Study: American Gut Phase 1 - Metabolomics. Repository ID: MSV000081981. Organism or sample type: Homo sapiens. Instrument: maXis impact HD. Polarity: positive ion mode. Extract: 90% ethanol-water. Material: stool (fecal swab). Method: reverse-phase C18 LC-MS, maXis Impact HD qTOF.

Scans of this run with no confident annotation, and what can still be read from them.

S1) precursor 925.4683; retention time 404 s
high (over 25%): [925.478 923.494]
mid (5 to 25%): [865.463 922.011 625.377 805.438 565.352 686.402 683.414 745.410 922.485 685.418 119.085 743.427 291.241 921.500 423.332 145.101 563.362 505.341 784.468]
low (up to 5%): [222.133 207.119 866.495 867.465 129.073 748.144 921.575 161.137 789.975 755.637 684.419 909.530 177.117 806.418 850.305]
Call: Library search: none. Formula: undetermined. By mass alone: 145.101 C11H13+, 119.085 C9H11+.

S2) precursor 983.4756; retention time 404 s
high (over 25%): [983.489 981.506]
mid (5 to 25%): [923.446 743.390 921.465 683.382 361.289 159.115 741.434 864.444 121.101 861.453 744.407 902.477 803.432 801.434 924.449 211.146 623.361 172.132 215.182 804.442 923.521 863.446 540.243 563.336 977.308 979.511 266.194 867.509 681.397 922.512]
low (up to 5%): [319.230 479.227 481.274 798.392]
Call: Tentative composition C47H76NaO20+. A better scan would help confirm this.

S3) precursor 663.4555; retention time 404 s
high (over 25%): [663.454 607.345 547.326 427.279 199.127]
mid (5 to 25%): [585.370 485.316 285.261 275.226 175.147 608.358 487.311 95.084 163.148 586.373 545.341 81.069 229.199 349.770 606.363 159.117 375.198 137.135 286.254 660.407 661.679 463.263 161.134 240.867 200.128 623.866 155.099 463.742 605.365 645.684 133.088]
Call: Tentative composition C40H64NaO6+. A better scan would help confirm this. Much of the strong signal is not assigned to this ion.

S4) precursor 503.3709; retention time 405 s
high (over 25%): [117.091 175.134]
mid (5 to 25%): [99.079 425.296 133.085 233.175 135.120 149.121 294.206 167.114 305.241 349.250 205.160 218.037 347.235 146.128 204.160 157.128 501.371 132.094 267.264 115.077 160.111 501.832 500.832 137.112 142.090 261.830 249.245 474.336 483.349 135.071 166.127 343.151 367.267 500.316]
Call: Tentative composition C31H51O5+. A better scan would help confirm this.
Peak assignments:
- 233.175: C12H25O4+
- 117.091: C6H13O2+

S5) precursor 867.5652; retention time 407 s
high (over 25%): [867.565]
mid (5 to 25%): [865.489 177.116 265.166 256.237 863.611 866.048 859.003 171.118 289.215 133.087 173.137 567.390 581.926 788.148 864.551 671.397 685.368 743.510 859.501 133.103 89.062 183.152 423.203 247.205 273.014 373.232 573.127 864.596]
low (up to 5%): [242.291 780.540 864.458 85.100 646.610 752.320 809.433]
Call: Tentative composition C42H84NaO16+. Another ion of the same compound would help confirm this.

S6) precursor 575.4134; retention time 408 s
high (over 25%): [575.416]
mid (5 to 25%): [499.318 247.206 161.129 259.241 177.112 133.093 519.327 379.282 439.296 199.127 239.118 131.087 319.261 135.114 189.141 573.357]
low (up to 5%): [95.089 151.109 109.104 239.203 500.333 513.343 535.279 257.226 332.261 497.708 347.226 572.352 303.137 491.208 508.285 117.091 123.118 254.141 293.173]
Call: The ion is C29H60NaO9+. Another ion of the same compound would help confirm this.

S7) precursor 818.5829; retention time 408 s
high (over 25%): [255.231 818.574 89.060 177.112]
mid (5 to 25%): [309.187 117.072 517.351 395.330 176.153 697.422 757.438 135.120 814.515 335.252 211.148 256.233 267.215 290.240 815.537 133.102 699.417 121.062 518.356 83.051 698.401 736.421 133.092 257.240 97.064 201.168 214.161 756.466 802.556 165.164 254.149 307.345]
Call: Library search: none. Formula: undetermined. By mass alone: 165.164 C12H21+, 89.060 C4H9O2+. Commonly read as 89.060 (polyethylene glycol unit), though other structures fit.

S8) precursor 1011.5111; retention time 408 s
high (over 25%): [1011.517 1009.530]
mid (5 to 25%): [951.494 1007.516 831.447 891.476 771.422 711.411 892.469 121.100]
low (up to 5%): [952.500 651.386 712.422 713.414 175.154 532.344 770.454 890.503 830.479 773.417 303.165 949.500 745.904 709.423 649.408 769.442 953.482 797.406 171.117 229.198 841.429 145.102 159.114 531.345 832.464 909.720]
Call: Tentative composition C49H80NaO20+. A better scan would help confirm this.
Peak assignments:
- 1011.517: precursor
- 892.469: C43H72O19+•
- 891.476: C47H71O16+
- 831.447: C43H68NaO14+
- 771.422: C32H67O20+
- 769.442: C33H69O19+
- 651.386: C37H56NaO8+
- 171.117: C13H15+
- 121.100: C9H13+

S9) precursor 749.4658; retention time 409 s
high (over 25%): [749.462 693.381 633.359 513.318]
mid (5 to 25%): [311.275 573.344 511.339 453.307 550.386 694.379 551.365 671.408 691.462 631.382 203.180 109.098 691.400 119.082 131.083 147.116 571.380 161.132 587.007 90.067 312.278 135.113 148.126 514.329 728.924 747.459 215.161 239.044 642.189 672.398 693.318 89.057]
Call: Tentative composition C36H70NaO14+. Another ion of the same compound would help confirm this.

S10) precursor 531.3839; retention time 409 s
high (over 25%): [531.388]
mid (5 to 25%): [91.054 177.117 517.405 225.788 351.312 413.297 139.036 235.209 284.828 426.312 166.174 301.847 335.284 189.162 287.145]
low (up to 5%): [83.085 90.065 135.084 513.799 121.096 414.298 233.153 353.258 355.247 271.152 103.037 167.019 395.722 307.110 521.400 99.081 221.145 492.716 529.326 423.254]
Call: Tentative composition C27H56NaO8+. Another ion of the same compound would help confirm this.

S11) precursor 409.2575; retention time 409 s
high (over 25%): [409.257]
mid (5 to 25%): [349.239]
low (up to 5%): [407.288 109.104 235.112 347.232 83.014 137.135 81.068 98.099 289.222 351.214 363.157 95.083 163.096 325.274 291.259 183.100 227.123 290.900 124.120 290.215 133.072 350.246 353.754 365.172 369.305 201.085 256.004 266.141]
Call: Tentative composition C23H37O6+. A better scan would help confirm this.

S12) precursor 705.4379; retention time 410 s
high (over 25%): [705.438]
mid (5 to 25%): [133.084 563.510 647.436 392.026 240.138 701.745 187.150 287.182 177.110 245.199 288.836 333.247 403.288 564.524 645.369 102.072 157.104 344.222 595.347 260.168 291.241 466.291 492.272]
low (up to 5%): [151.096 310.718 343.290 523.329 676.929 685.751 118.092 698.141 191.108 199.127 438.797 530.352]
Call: The ion is C34H66NaO13+. A better scan would help confirm this.

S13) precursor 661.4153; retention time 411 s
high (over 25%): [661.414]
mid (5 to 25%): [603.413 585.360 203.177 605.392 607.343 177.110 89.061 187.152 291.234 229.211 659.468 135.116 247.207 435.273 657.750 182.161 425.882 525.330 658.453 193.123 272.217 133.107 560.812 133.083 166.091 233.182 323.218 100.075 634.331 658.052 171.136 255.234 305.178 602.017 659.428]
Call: The ion is C32H62NaO12+. A better scan would help confirm this.

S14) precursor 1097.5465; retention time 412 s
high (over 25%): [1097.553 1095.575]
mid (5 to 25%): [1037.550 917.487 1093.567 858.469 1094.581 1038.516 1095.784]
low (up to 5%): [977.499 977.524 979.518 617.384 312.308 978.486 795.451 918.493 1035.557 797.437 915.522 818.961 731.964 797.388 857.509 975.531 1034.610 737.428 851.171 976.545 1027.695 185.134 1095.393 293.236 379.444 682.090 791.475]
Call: Tentative composition C53H86NaO22+. A better scan would help confirm this.

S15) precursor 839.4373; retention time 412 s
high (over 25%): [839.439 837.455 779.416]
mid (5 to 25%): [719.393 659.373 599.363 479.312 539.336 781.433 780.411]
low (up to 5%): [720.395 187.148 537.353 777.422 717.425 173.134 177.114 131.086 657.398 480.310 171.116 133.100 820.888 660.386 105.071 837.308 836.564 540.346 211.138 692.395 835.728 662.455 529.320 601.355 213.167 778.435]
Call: Tentative composition C41H68NaO16+. A better scan would help confirm this.
Peak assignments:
- 839.439: precursor
- 779.416: C39H64NaO14+ loss of C2H4O2
- 719.393: C37H60NaO12+
- 717.425: C33H65O16+
- 660.386: C35H57NaO10+•
- 659.373: C35H56NaO10+
- 599.363: C28H55O13+
- 539.336: C31H48NaO6+
- 537.353: C32H50NaO5+
- 529.320: C24H49O12+
- 480.310: C27H44O7+•
- 479.312: C29H44NaO4+
- 187.148: C14H19+
- 171.116: C13H15+
- 133.100: C10H13+
- 131.086: C10H11+

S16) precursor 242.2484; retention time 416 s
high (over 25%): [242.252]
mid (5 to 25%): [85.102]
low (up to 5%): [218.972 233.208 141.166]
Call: The ion is C15H32NO+. A better scan would help confirm this.
